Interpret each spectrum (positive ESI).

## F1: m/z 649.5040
55.055; 141 C4H7+ | 59.050; 797 C3H7O+ | 67.055; 226 C5H7+ | 71.086; 176 C5H11+ | 73.029; 129 C3H5O2+ | 81.070; 398 C6H9+ | 87.044; 246 C4H7O2+ | 89.060; 1000 | 95.086; 372 C7H11+ | 97.101; 245 C7H13+ | 99.081; 122 C6H11O+ | 101.060; 203 C5H9O2+ | 103.075; 283 C5H11O2+ | 107.086; 164 C8H11+ | 109.101; 148 C8H13+ | 121.101; 123 | 125.096; 193 C8H13O+ | 131.086; 123 C10H11+ | 133.086; 265 | 135.117; 135 C10H15+ | 337.236; 137 C18H34NaO4+ | 351.251; 142 C19H36NaO4+.
Tentative composition C37H70NaO7+. This ion alone may not settle the call. (p = 0.55). RT 6.8 min.

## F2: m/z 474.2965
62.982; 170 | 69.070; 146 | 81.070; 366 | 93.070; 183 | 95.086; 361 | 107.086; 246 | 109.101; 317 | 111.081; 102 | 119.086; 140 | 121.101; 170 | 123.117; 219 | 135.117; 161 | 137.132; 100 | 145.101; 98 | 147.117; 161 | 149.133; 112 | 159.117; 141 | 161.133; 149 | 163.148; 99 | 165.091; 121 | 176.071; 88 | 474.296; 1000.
Small ions: 165.091 C10H13O2+, 163.148 C12H19+, 161.133 C12H17+, 159.117 C12H15+, 149.133 C11H17+, 147.117 C11H15+, 145.101 C11H13+, 137.132 C10H17+, 135.117 C10H15+, 123.117 C9H15+, 119.086 C9H11+, 111.081 C7H11O+, 109.101 C8H13+, 107.086 C8H11+, 95.086 C7H11+, 93.070 C7H9+, 81.070 C6H9+, 69.070 C5H9+. Ranked ion formulas (unconfirmed): C26H40N3O5+ (95% of fragment height). RT 6.8 min.

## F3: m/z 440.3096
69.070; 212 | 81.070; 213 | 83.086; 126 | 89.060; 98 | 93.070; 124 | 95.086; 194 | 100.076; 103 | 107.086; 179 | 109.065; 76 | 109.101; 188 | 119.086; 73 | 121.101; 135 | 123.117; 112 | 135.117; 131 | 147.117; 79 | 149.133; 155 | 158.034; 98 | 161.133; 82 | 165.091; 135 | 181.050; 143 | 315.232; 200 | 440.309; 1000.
Small ions: 161.133 C12H17+, 149.133 C11H17+, 147.117 C11H15+, 135.117 C10H15+, 123.117 C9H15+, 119.086 C9H11+, 109.101 C8H13+, 109.065 C7H9O+, 107.086 C8H11+, 100.076 C5H10NO+, 95.086 C7H11+, 93.070 C7H9+, 89.060 C4H9O2+, 83.086 C6H11+, 81.070 C6H9+, 69.070 C5H9+. RT 6.8 min.

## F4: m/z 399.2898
57.070; 92 C4H9+ | 60.045; 49 | 69.070; 85 C5H9+ | 81.070; 306 C6H9+ | 83.086; 89 C6H11+ | 93.070; 61 C7H9+ | 95.086; 237 C7H11+ | 97.101; 51 C7H13+ | 107.086; 81 C8H11+ | 109.101; 128 C8H13+ | 121.101; 52 | 123.117; 80 C9H15+ | 135.117; 77 C10H15+ | 137.133; 62 C10H17+ | 139.039; 1000 C7H7O3+ | 140.043; 81 | 149.133; 94 C11H17+ | 195.102; 67 C11H15O3+ | 199.073; 49 | 207.102; 41 C12H15O3+ (loss of C14H24) | 219.101; 44 C13H15O3+ (loss of C13H24) | 277.144; 64.
Likely formula C26H38O3 ([M+H]+, ion C26H39O3+). Class: Prenol lipids. (p = 0.83). RT 6.8 min.
Structure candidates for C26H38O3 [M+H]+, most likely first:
  0.18 CC(C)=CCCC(C)=CCCC(C)=CCCC(C)=CCc1c(O)cc(C)oc1=O
  0.17 CC(C)=CCCC(C)=CCCC(C)=CCCC1(C)CCc2ccc(O)c(O)c2O1
  0.65 not listed

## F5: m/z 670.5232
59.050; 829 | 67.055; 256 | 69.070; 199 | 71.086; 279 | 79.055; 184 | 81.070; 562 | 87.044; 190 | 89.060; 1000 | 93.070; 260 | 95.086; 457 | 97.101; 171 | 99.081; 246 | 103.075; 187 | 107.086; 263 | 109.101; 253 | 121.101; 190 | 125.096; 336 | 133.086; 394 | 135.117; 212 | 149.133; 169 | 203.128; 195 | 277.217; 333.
Small ions: 149.133 C11H17+, 135.117 C10H15+, 133.086 C6H13O3+, 125.096 C8H13O+, 109.101 C8H13+, 107.086 C8H11+, 103.075 C5H11O2+, 99.081 C6H11O+, 97.101 C7H13+, 95.086 C7H11+, 93.070 C7H9+, 89.060 C4H9O2+, 87.044 C4H7O2+, 81.070 C6H9+, 79.055 C6H7+, 71.086 C5H11+, 69.070 C5H9+, 67.055 C5H7+, 59.050 C3H7O+. RT 6.9 min.

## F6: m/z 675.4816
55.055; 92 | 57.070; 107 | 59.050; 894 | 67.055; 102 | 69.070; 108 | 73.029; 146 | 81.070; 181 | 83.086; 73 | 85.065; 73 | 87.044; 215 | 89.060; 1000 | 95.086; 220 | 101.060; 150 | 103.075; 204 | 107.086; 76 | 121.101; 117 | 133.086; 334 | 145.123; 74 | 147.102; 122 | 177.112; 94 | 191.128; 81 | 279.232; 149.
Small ions: 147.102 C7H15O3+, 145.123 C8H17O2+, 133.086 C6H13O3+, 107.086 C8H11+, 103.075 C5H11O2+, 101.060 C5H9O2+, 95.086 C7H11+, 89.060 C4H9O2+, 87.044 C4H7O2+, 85.065 C5H9O+, 83.086 C6H11+, 81.070 C6H9+, 73.029 C3H5O2+, 69.070 C5H9+, 67.055 C5H7+, 59.050 C3H7O+, 57.070 C4H9+. Ranked ion formulas (unconfirmed): C38H68NaO8+ (93% of fragment height). RT 7.0 min.

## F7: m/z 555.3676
60.045; 62 | 69.070; 90 C5H9+ | 81.070; 182 C6H9+ | 83.086; 65 C6H11+ | 89.060; 137 | 93.070; 57 C7H9+ | 95.086; 226 C7H11+ | 107.086; 113 C8H11+ | 109.101; 135 C8H13+ | 119.086; 79 C9H11+ | 121.101; 106 | 123.117; 95 C9H15+ | 133.086; 62 | 135.117; 77 C10H15+ | 147.117; 71 C11H15+ | 149.133; 68 C11H17+ | 169.086; 57 C9H13O3+ | 181.086; 70 C10H13O3+ | 197.081; 1000 C10H13O4+ | 198.085; 69 | 231.102; 58 C14H15O3+ | 237.112; 57 C13H17O4+.
Tentative composition C34H51O6+. A better scan would help confirm this. (p = 0.89). RT 7.1 min.

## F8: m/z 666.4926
59.050; 382 C3H7O+ | 67.055; 617 C5H7+ | 69.070; 170 C5H9+ | 71.086; 134 C5H11+ | 79.054; 131 C6H7+ | 81.070; 998 C6H9+ | 89.060; 502 | 93.070; 174 C7H9+ | 95.086; 1000 C7H11+ | 99.081; 134 C6H11O+ | 107.086; 266 C8H11+ | 109.101; 436 C8H13+ | 121.101; 217 | 123.117; 333 C9H15+ | 131.086; 162 C10H11+ | 135.117; 160 C10H15+ | 137.133; 196 C10H17+ | 147.117; 177 C11H15+ | 159.117; 162 C12H15+ | 243.211; 155 C18H27+ | 261.221; 138 C18H29O+ | 293.248; 406 C19H33O2+.
Tentative composition C36H69NNaO8+. This ion alone may not settle the call. (p = 0.57). RT 7.1 min.

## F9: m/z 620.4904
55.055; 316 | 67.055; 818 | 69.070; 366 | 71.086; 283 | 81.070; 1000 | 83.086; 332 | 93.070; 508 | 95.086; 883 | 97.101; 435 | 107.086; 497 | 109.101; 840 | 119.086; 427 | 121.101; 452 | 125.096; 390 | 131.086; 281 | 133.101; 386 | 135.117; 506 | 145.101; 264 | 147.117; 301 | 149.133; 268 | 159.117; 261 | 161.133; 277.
Ranked ion formulas (unconfirmed): C37H66NO6+ (100% of fragment height). Top candidate: [M+NH4]+ of C37H62O6. If C37H66NO6+: main product ions: 161.133 C12H17+, 159.117 C12H15+, 149.133 C11H17+, 147.117 C11H15+, 145.101 C11H13+, 135.117 C10H15+, 133.101 C10H13+, 131.086 C10H11+, 125.096 C8H13O+, 119.086 C9H11+, 109.101 C8H13+, 107.086 C8H11+, 97.101 C7H13+, 95.086 C7H11+, 93.070 C7H9+, 83.086 C6H11+, 81.070 C6H9+, 71.086 C5H11+, 69.070 C5H9+, 67.055 C5H7+, 55.055 C4H7+. RT 7.2 min.

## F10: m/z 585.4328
69.070; 105 C5H9+ | 81.070; 225 C6H9+ | 83.086; 107 C6H11+ | 93.070; 208 C7H9+ | 95.086; 190 C7H11+ | 105.070; 177 C8H9+ | 107.086; 213 C8H11+ | 109.101; 119 C8H13+ | 119.086; 363 C9H11+ | 121.101; 233 | 133.101; 264 C10H13+ | 135.117; 201 C10H15+ | 143.086; 104 C11H11+ | 145.101; 264 C11H13+ | 147.117; 128 C11H15+ | 157.101; 104 C12H13+ | 159.117; 140 C12H15+ | 171.117; 122 C13H15+ | 173.133; 107 C13H17+ | 175.148; 122 C13H19+ | 299.139; 1000 | 300.143; 202.
Composition C40H57O3+; not identified further. Class: Prenol lipids. (p = 1.00). RT 7.3 min.

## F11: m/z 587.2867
67.055; 64 C5H7+ | 69.070; 107 C5H9+ | 79.054; 67 C6H7+ | 81.070; 212 C6H9+ | 83.086; 84 C6H11+ | 93.070; 102 C7H9+ | 95.086; 234 C7H11+ | 107.086; 70 C8H11+ | 109.101; 139 C8H13+ | 119.086; 76 C9H11+ | 121.101; 137 | 133.101; 92 C10H13+ | 135.117; 69 C10H15+ | 145.101; 100 C11H13+ | 147.117; 111 C11H15+ | 173.132; 65 C13H17+ | 187.148; 63 C14H19+ | 277.217; 70 C18H29O2+ | 299.139; 651 C17H19N2O3+ | 300.142; 112 | 301.155; 1000 C17H21N2O3+ | 302.159; 181.
Likely formula C33H38N4O6 ([M+H]+, ion C33H39N4O6+). Class: Tetrapyrroles and derivatives. (p = 0.72). RT 7.3 min.
Structure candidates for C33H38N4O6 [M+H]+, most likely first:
  0.10 C=Cc1c(CC2=NC(=O)C(CCC(=O)O)=C2C)[nH]c(Cc2[nH]c(CC3=NC(=O)C(CCC(=O)O)=C3C)c(C)c2CC)c1C
  0.06 CCC1=C(C)C(Cc2[nH]c(Cc3[nH]c(CC4=NC(=O)C(C)=C4CC)c(C)c3C=CC(=O)O)c(CCC(=O)O)c2C)=NC1=O
  0.05 C=CC1=C(C)C(=O)NC1=Cc1[nH]c(Cc2[nH]c(CC3=NC(=O)C(CC)=C3C)c(C)c2CCC(=O)O)c(CCC(=O)O)c1C
  0.79 not listed

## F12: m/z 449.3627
57.070; 787 C4H9+ | 69.070; 422 C5H9+ | 71.086; 690 C5H11+ | 81.070; 464 C6H9+ | 83.086; 476 C6H11+ | 85.101; 416 C6H13+ | 95.086; 416 C7H11+ | 97.101; 310 C7H13+ | 99.044; 383 C5H7O2+ | 107.086; 254 C8H11+ | 109.065; 216 C7H9O+ | 109.101; 338 C8H13+ | 111.117; 230 C8H15+ | 113.060; 615 C6H9O2+ | 123.117; 284 C9H15+ | 125.060; 718 C7H9O2+ | 163.075; 337 C10H11O2+ | 403.358; 1000 C27H47O2+ (loss of CH2O2) | 404.361; 278 | 431.352; 509 C28H47O3+ (loss of H2O) | 432.357; 248 | 449.362; 456 C28H49O4+ precursor.
Tentative composition C28H49O4+. (p = 0.89). RT 7.3 min.

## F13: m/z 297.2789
55.055; 342 C4H7+ | 57.070; 674 C4H9+ | 67.055; 318 C5H7+ | 69.070; 1000 C5H9+ | 71.086; 526 C5H11+ | 81.070; 827 C6H9+ | 83.086; 904 C6H11+ | 85.101; 370 C6H13+ | 93.070; 445 C7H9+ | 95.086; 849 C7H11+ | 97.065; 327 C6H9O+ | 97.101; 876 C7H13+ | 107.086; 498 C8H11+ (loss of C11H26O2) | 109.101; 537 C8H13+ (loss of C11H24O2) | 111.081; 297 C7H11O+ (loss of C12H26O) | 111.117; 404 C8H15+ (loss of C11H22O2) | 121.101; 820 | 135.117; 848 C10H15+ (loss of C9H22O2) | 149.133; 564 C11H17+ (loss of C8H20O2) | 163.148; 306 C12H19+ (loss of C7H18O2) | 247.242; 905 C18H31+ (loss of CH6O2) | 265.253; 616 C18H33O+ (loss of CH4O).
A weak lead: FA 18:1 methyl ester, C19H36O2, [M+H]+. (p = 0.65). RT 7.5 min.

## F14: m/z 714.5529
59.050; 138 C3H7O+ | 67.055; 48 C5H7+ | 79.054; 52 C6H7+ | 81.070; 148 C6H9+ | 89.060; 110 | 93.070; 62 C7H9+ | 94.065; 68 C6H8N+ | 95.086; 110 C7H11+ | 97.101; 85 C7H13+ | 107.086; 67 C8H11+ | 109.101; 52 C8H13+ | 119.086; 59 C9H11+ | 133.086; 56 | 135.117; 61 C10H15+ | 149.133; 51 C11H17+ | 244.263; 45 C15H34NO+ | 250.253; 95 C17H32N+ | 262.253; 1000 C18H32N+ | 263.256; 120 | 280.263; 73 C18H34NO+ | 539.348; 43 | 618.543; 46.
A weak lead: HexCer 34:2;O3, C40H75NO9, [M+H]+. (p = 0.64). RT 7.5 min.

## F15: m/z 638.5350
67.055; 587 C5H7+ | 69.070; 168 C5H9+ | 81.070; 977 C6H9+ | 83.086; 153 C6H11+ | 93.070; 163 C7H9+ | 95.086; 1000 C7H11+ | 107.086; 200 C8H11+ | 109.101; 490 C8H13+ | 119.086; 173 C9H11+ | 121.101; 199 | 123.117; 378 C9H15+ | 125.096; 138 C8H13O+ | 135.117; 178 C10H15+ | 137.133; 190 C10H17+ | 147.117; 143 C11H15+ | 149.133; 161 C11H17+ | 159.117; 134 C12H15+ | 173.133; 164 C13H17+ | 243.211; 218 C18H27+ | 261.221; 190 C18H29O+ | 293.248; 721 C19H33O2+ | 294.252; 143.
Likely formula C38H68O6 ([M+NH4]+, ion C38H72NO6+). (p = 0.77). RT 7.5 min.

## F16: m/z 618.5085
67.055; 473 C5H7+ | 69.070; 210 C5H9+ | 79.054; 278 C6H7+ | 81.070; 951 C6H9+ | 93.070; 484 C7H9+ | 95.086; 1000 C7H11+ | 97.101; 223 C7H13+ | 99.081; 174 C6H11O+ | 105.070; 173 C8H9+ | 107.086; 402 C8H11+ | 109.101; 482 C8H13+ | 119.086; 378 C9H11+ | 121.101; 833 | 131.086; 166 C10H11+ | 133.101; 238 C10H13+ | 135.117; 434 C10H15+ | 137.133; 155 C10H17+ | 147.117; 166 C11H15+ | 149.096; 348 C10H13O+ | 149.133; 443 C11H17+ | 159.117; 297 C12H15+ | 291.232; 610 C19H31O2+.
Tentative composition C38H68NO5+. (p = 0.56). RT 7.6 min.

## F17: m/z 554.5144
57.070; 101 C4H9+ | 60.045; 1000 C2H6NO+ | 67.055; 90 C5H7+ | 69.070; 93 C5H9+ | 71.086; 127 C5H11+ | 81.070; 103 C6H9+ | 83.086; 80 C6H11+ | 89.060; 101 | 95.086; 170 C7H11+ | 109.101; 115 C8H13+ | 119.086; 82 C9H11+ | 133.101; 96 C10H13+ | 135.116; 72 C10H15+ | 250.253; 99 C17H32N+ | 256.264; 191 C16H34NO+ | 262.253; 368 C18H32N+ | 280.264; 284 C18H34NO+ | 281.267; 93 | 298.274; 155 C18H36NO2+ | 427.019; 82 | 448.850; 72 | 536.505; 145 C34H66NO3+ (loss of H2O).
A weak lead: Cer 34:1;O3, C34H67NO4, [M+H]+. (p = 0.62). RT 8.1 min.

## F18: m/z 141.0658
56.050; 168 C3H6N+ (loss of C3H3NO2) | 58.029; 479 C2H4NO+ (loss of C4H5NO) | 59.061; 407 C2H7N2+ (loss of C4H2O2) | 60.045; 108 C2H6NO+ (loss of C4H3NO) | 69.045; 132 C3H5N2+ (loss of C3H4O2) | 81.045; 170 C4H5N2+ (loss of C2H4O2) | 82.065; 116 C5H8N+ (loss of CHNO2) | 83.061; 140 C4H7N2+ (loss of C2H2O2) | 84.081; 144 | 95.060; 506 C5H7N2+ (loss of CH2O2) | 97.076; 199 C5H9N2+ (loss of CO2) | 98.071; 1000 | 99.055; 312 C4H7N2O+ (loss of C2H2O) | 99.092; 144 | 100.051; 859 | 100.087; 293 | 101.071; 150 | 122.071; 394 | 123.055; 263 C6H7N2O+ (loss of H2O) | 123.092; 132 | 125.107; 99 | 141.066; 109 C6H9N2O2+ precursor.
Likely formula C6H8N2O2 ([M+H]+, ion C6H9N2O2+). (p = 0.84). RT 8.1 min.

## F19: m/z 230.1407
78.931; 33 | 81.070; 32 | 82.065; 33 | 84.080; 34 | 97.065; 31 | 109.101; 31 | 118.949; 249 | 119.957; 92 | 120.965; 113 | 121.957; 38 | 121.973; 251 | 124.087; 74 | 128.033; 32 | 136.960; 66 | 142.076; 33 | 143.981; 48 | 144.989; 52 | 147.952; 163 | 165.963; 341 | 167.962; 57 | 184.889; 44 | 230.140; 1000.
Tentative composition C12H16N5+. This spectrum alone may not be enough to confirm it. RT 8.3 min.

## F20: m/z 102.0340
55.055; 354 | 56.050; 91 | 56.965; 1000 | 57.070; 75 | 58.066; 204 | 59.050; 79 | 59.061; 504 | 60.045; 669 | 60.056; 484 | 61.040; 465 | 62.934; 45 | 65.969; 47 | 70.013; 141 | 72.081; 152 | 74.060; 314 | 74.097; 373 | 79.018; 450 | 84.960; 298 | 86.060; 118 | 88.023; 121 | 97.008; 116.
Unknown. RT 8.6 min.

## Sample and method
Organism or sample type: Mus musculus
Mass spectrometer: Q Exactive
Run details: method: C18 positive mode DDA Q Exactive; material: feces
Study: Maternal Infant Mouse Antibiotics
Accession: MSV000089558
